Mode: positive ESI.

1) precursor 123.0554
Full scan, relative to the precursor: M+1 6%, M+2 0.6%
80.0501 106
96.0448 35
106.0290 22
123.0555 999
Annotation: [M+H]+ of C6H6N2O; best candidate, uncertain: Nicotinamide, NC(=O)c1cccnc1. Class: Pyridines and derivatives. (p = 0.54). RT 464 s. Collision energy 35.
Possible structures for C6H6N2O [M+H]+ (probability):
- Nicotinamide, NC(=O)c1cccnc1 54%
- none of these 46%
Annotated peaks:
- 123.0555 precursor
- 106.0290 C6H4NO+ (NH3 lost)
- 96.0448 C5H6NO+ (HCN lost)
- 80.0501 C5H6N+ (HNCO lost)

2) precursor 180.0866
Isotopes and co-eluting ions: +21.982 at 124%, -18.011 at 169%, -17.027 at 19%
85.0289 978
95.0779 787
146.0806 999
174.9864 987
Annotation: Ion formula probably C6H14NO5+. RT 461 s. Collision energy 35.

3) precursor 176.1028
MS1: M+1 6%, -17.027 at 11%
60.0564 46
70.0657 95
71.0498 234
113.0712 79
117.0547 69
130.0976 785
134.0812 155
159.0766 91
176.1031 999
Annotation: [M+H]+ of C6H13N3O3; best candidate, uncertain: 5-Guanidino-2-hydroxypentanoic acid, N=C(N)NCCCC(O)C(=O)O. (p = 0.61). RT 461 s. Collision energy 35.
Possible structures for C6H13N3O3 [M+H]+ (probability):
- 5-Guanidino-2-hydroxypentanoic acid, N=C(N)NCCCC(O)C(=O)O 61%
- none of these 39%
Annotated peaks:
- 176.1031 precursor
- 159.0766 C6H11N2O3+ (NH3 lost)
- 134.0812 C5H12NO3+ (CH2N2 lost)
- 130.0976 C5H12N3O+ (CH2O2 lost)
- 117.0547 C5H9O3+ (CH5N3 lost)
- 113.0712 C5H9N2O+ (CH5NO2 lost)
- 71.0498 C4H7O+ (C2H7N3O2 lost)
- 70.0657 C4H8N+ (C2H6N2O3 lost)

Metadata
Organism: Mus musculus
Mass spectrometer: Thermo Q Exactive Orbitrap
Sample metadata: method: HILIC, polarity switching, 13C-glucose tracing; material: placenta; genotype: wild type; chromatography: HILIC; SeQuant ZIC-HILIC (150 x 2.1mm,5um)
Project: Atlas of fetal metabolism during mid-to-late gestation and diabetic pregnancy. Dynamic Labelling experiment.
